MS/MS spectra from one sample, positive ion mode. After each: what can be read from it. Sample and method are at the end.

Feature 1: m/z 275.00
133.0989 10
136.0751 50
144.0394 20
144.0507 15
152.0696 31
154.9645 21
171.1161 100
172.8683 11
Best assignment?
Likely inorganic or metal-containing ion. This scan alone may not settle the call. Confidence 0.78. Retention time: 544 s.

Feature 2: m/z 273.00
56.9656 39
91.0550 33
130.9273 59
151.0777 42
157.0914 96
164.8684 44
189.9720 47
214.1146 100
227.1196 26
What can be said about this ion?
Likely inorganic or metal-containing ion. This scan alone may not settle the call. Confidence 0.78. Retention time: 544 s.

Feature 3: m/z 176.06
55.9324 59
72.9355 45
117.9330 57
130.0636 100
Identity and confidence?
Likely inorganic or metal-containing ion. This scan alone may not settle the call. Confidence 0.78. Retention time: 544 s.

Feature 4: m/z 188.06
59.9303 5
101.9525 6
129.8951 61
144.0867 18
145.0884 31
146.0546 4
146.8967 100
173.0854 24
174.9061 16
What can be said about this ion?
Likely inorganic or metal-containing ion. This scan alone may not settle the call. Confidence 0.78. Retention time: 544 s.

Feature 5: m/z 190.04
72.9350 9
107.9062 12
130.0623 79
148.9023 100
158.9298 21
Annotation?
Likely inorganic or metal-containing ion. This scan alone may not settle the call. Confidence 0.78. Retention time: 544 s.

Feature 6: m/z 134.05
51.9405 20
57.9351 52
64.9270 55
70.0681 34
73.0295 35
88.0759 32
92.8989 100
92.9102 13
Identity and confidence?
Likely inorganic or metal-containing ion. This scan alone may not settle the call. Confidence 0.78. Retention time: 545 s.

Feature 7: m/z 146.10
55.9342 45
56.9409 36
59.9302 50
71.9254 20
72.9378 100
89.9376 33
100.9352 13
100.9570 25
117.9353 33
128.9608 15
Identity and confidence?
Likely inorganic or metal-containing ion. Confidence 0.80. Retention time: 545 s.

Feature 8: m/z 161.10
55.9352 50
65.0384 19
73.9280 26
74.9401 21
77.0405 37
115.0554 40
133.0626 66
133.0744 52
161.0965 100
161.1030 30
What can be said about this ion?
Likely inorganic or metal-containing ion. This scan alone may not settle the call. Confidence 0.78. Retention time: 545 s.

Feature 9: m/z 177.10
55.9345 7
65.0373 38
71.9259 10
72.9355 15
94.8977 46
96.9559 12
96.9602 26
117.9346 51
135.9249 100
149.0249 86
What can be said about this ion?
Likely inorganic or metal-containing ion. This scan alone may not settle the call. Confidence 0.78. Retention time: 545 s.

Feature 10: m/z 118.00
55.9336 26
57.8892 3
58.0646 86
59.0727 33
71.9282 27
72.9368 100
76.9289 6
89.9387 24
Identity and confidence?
Likely inorganic or metal-containing ion. Confidence 0.80. Retention time: 545 s.

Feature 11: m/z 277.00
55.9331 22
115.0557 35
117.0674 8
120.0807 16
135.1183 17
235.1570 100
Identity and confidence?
Likely inorganic or metal-containing ion. This scan alone may not settle the call. Confidence 0.78. Retention time: 546 s.

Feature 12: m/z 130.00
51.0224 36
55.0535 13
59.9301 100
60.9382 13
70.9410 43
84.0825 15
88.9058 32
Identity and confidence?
Likely inorganic or metal-containing ion. This scan alone may not settle the call. Confidence 0.78. Retention time: 546 s.

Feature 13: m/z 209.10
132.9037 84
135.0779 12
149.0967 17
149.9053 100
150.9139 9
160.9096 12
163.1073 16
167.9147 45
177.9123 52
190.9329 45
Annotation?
Likely inorganic or metal-containing ion. Confidence 0.80. Retention time: 546 s.

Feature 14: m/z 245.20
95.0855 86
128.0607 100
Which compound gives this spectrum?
Likely inorganic or metal-containing ion. This scan alone may not settle the call. Confidence 0.78. Retention time: 546 s.

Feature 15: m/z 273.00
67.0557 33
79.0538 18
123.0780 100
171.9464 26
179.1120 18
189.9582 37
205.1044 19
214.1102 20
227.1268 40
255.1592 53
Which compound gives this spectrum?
Likely inorganic or metal-containing ion. This scan alone may not settle the call. Confidence 0.78. Retention time: 546 s.

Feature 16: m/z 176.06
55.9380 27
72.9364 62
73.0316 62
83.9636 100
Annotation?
Likely inorganic or metal-containing ion. This scan alone may not settle the call. Confidence 0.78. Retention time: 547 s.

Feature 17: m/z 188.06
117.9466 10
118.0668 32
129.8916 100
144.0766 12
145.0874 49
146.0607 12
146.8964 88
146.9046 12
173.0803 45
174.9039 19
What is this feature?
Likely inorganic or metal-containing ion. This scan alone may not settle the call. Confidence 0.78. Retention time: 547 s.

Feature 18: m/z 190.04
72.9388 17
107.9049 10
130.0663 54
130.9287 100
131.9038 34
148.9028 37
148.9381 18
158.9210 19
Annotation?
Likely inorganic or metal-containing ion. This scan alone may not settle the call. Confidence 0.78. Retention time: 547 s.

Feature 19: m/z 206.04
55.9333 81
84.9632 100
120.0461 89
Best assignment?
Likely inorganic or metal-containing ion. This scan alone may not settle the call. Confidence 0.78. Retention time: 547 s.

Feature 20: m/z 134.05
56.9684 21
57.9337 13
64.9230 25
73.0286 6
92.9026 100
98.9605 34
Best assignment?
Likely inorganic or metal-containing ion. Confidence 0.80. Retention time: 547 s.

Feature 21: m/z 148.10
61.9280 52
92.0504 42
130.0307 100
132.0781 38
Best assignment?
Likely inorganic or metal-containing ion. This scan alone may not settle the call. Confidence 0.78. Retention time: 547 s.

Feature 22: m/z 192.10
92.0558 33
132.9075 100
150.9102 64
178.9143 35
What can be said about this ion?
Likely inorganic or metal-containing ion. This scan alone may not settle the call. Confidence 0.78. Retention time: 547 s.

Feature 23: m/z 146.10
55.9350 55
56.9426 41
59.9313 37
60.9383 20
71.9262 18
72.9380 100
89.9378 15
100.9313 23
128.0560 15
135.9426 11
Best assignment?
Likely inorganic or metal-containing ion. Confidence 0.80. Retention time: 548 s.

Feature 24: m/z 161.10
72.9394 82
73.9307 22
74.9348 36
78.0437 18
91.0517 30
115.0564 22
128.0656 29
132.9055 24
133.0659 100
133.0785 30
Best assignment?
Likely inorganic or metal-containing ion. This scan alone may not settle the call. Confidence 0.78. Retention time: 548 s.

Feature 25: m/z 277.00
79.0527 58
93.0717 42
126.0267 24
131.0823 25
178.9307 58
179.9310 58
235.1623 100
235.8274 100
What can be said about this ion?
Likely inorganic or metal-containing ion. This scan alone may not settle the call. Confidence 0.78. Retention time: 548 s.

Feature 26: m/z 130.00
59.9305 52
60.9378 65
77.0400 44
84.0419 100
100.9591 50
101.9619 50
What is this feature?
Likely inorganic or metal-containing ion. Confidence 0.80. Retention time: 548 s.

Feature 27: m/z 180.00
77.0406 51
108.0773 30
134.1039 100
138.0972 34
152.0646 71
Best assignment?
Likely inorganic or metal-containing ion. This scan alone may not settle the call. Confidence 0.78. Retention time: 548 s.

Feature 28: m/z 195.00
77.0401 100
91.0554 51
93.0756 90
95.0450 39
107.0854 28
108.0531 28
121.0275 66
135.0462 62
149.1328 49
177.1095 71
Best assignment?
Unknown. Retention time: 549 s.

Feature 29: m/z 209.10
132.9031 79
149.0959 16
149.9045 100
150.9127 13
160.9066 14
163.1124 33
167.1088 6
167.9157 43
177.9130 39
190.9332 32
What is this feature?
Likely inorganic or metal-containing ion. Confidence 0.80. Retention time: 549 s.

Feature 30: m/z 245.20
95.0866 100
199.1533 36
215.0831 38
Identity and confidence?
Likely inorganic or metal-containing ion. This scan alone may not settle the call. Confidence 0.78. Retention time: 549 s.

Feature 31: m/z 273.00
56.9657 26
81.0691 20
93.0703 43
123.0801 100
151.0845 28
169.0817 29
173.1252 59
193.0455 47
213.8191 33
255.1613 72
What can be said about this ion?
Likely inorganic or metal-containing ion. This scan alone may not settle the call. Confidence 0.78. Retention time: 549 s.

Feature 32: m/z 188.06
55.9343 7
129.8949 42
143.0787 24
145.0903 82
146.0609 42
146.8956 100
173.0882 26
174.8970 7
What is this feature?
Likely inorganic or metal-containing ion. This scan alone may not settle the call. Confidence 0.78. Retention time: 550 s.

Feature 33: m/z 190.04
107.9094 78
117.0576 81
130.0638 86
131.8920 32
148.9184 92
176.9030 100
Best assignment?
Likely inorganic or metal-containing ion. This scan alone may not settle the call. Confidence 0.78. Retention time: 550 s.

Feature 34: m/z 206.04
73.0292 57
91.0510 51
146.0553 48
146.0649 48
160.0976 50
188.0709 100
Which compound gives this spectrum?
Likely inorganic or metal-containing ion. This scan alone may not settle the call. Confidence 0.78. Retention time: 550 s.

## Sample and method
Organism or sample type: Mus musculus
MS platform: ABI Sciex 5600 TripleTOF
Study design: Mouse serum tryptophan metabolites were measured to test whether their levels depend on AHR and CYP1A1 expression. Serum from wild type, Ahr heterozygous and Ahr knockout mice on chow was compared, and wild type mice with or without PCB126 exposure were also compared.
Material: serum
Treatment: none (chow diet)
Genotype: Ahr knockout (Ahr-/-)
Sample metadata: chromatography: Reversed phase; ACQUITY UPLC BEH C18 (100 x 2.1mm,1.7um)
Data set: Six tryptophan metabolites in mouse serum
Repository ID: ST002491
